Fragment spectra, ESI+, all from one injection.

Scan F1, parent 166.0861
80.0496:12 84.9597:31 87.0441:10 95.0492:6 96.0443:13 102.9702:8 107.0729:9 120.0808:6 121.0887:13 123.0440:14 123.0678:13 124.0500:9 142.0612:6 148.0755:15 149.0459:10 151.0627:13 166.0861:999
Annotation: C9H12NO2+; most likely C9H11NO2 as [M+H]+. No structure assigned. Estimated probability 0.84. tR 0.3 min.
Peak assignments: 166.0861: precursor | 151.0627: C8H9NO2+• | 148.0755: C9H10NO+ | 123.0678: C7H9NO+• | 123.0440: C7H7O2+ | 121.0887: C8H11N+• | 120.0808: C8H10N+ | 107.0729: C7H9N+• | 96.0443: C5H6NO+ | 95.0492: C6H7O+ | 87.0441: C4H7O2+ | 80.0496: C5H6N+
Possible structures for C9H11NO2 [M+H]+ (probability): 0.06 5-methyl-4,5-dihydro-2H-isoindole-1,3-diol, CC1C=Cc2c(O)[nH]c(O)c2C1 | 0.04 4-Hydroxy-1-(3-pyridinyl)-1-butanone, O=C(CCCO)c1cccnc1 | 0.90 not listed

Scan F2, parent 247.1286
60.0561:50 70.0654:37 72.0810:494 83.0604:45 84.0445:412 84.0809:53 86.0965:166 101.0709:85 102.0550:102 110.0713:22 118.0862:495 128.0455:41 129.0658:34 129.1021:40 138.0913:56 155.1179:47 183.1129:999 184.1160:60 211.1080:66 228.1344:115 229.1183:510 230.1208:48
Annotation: [M+H]+ of C10H18N2O5; a weak lead is H-glu-val-oh, CC(C)C(NC(=O)C(N)CCC(=O)O)C(=O)O or something close to it. Estimated probability 0.64. tR 0.4 min.
Peak assignments: 229.1183: C10H17N2O4+ | 211.1080: C10H15N2O3+ | 183.1129: C9H15N2O2+ | 155.1179: C8H15N2O+ | 138.0913: C8H12NO+ | 118.0862: C5H12NO2+ | 102.0550: C4H8NO2+ | 101.0709: C4H9N2O+ | 86.0965: C5H12N+ | 84.0809: C5H10N+ | 84.0445: C4H6NO+ | 83.0604: C4H7N2+ | 72.0810: C4H10N+
Possible structures for C10H18N2O5 [M+H]+ (probability): 0.64 H-glu-val-oh, CC(C)C(NC(=O)C(N)CCC(=O)O)C(=O)O | 0.04 gamma-glutamylvaline, CC(C)C(NC(=O)CCC(N)C(=O)O)C(=O)O | 0.32 not listed

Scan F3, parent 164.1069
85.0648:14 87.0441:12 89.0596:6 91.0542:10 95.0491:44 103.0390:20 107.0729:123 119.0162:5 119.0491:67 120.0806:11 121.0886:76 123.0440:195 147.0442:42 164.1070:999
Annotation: C10H14NO+; most likely C10H13NO as [M+H]+. No structure assigned. Estimated probability 0.73. tR 0.4 min.
Peak assignments: 164.1070: precursor | 121.0886: C8H11N+• | 120.0806: C8H10N+ | 119.0491: C8H7O+ | 107.0729: C7H9N+• | 95.0491: C6H7O+ | 91.0542: C7H7+ | 85.0648: C5H9O+

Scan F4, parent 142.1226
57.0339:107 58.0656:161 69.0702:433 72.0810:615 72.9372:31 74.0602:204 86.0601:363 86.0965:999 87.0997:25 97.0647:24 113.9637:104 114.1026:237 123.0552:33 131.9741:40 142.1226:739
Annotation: C8H16NO+; most likely C8H15NO as [M+H]+. No structure assigned. Estimated probability 0.74. tR 0.4 min.
Peak assignments: 142.1226: precursor | 86.0965: C5H12N+ | 86.0601: C4H8NO+ | 74.0602: C3H8NO+ | 72.0810: C4H10N+ | 69.0702: C5H9+ | 58.0656: C3H8N+ | 57.0339: C3H5O+

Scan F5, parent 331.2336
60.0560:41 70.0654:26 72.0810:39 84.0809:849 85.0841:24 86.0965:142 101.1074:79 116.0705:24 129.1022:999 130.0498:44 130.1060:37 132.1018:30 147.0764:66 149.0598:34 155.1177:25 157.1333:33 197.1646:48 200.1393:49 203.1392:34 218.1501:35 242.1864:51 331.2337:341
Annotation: [M+H]+ of C15H30N4O4; a weak lead is Lys-Ala-Leu, CC(C)CC(NC(=O)C(C)NC(=O)C(N)CCCCN)C(=O)O or something close to it. Likely class: Polypeptides. Estimated probability 0.52. tR 0.4 min.
Peak assignments: 331.2337: precursor | 242.1864: C12H24N3O2+ | 200.1393: C9H18N3O2+ | 197.1646: C11H21N2O+ | 147.0764: C5H11N2O3+ | 130.0498: C5H8NO3+ | 129.1022: C6H13N2O+ | 101.1074: C5H13N2+ | 86.0965: C5H12N+ | 84.0809: C5H10N+
Possible structures for C15H30N4O4 [M+H]+ (probability): 0.30 Lys-Ala-Ile, CCC(C)C(NC(=O)C(C)NC(=O)C(N)CCCCN)C(=O)O | 0.12 Lys-Ala-Leu, CC(C)CC(NC(=O)C(C)NC(=O)C(N)CCCCN)C(=O)O | 0.05 Lys-Ile-Ala, CCC(C)C(NC(=O)C(N)CCCCN)C(=O)NC(C)C(=O)O | 0.53 not listed

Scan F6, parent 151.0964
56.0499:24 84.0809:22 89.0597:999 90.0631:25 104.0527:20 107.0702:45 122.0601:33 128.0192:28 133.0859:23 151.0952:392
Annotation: Likely Triethylene glycol, OCCOCCOCCO (C6H14O4, [M+H]+). Likely class: Organooxygen compounds. Estimated probability 0.80. tR 0.4 min.
Peak assignments: 151.0952: precursor | 107.0702: C4H11O3+ | 89.0597: C4H9O2+ from *CCOCCO
Possible structures for C6H14O4 [M+H]+ (probability): 0.80 Triethylene glycol, OCCOCCOCCO | 0.20 not listed

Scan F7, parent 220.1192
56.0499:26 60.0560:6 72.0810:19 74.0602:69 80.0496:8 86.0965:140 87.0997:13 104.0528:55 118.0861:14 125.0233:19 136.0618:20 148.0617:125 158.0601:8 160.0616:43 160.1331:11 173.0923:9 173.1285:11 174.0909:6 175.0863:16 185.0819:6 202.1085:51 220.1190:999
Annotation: Composition C10H14N5O+; not identified further. Likely class: Imidazopyrimidines. Estimated probability 0.98. tR 0.4 min.
Peak assignments: 220.1190: precursor | 202.1085: C10H12N5+ | 185.0819: C10H9N4+ | 160.0616: C7H6N5+ | 148.0617: C6H6N5+ | 136.0618: C5H6N5+ | 80.0496: C5H6N+ | 74.0602: C3H8NO+ | 72.0810: C4H10N+ | 56.0499: C3H6N+

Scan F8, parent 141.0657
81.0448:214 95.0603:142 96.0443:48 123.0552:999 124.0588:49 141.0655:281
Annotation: Tentatively imidazole propionate, O=C(O)CCc1c[nH]cn1 (C6H8N2O2, [M+H]+). Likely class: Azoles. Estimated probability 0.53. tR 0.3 min.
Peak assignments: 141.0655: precursor | 123.0552: C6H7N2O+ | 96.0443: C5H6NO+ | 95.0603: C5H7N2+ | 81.0448: C4H5N2+
Possible structures for C6H8N2O2 [M+H]+ (probability): 0.53 imidazole propionate, O=C(O)CCc1c[nH]cn1 | 0.05 2-(1,2-dihydropyrazin-2-yl)acetic acid, O=C(O)CC1C=NC=CN1 | 0.42 not listed

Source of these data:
Source: Homo sapiens
Acquired on: Q Exactive
Material: stool
Method: C18 RP UHPLC positive, Q Exactive
Treatment: stored in buffer
Study: Neurogerm Core buffer-stored samples.
Keywords: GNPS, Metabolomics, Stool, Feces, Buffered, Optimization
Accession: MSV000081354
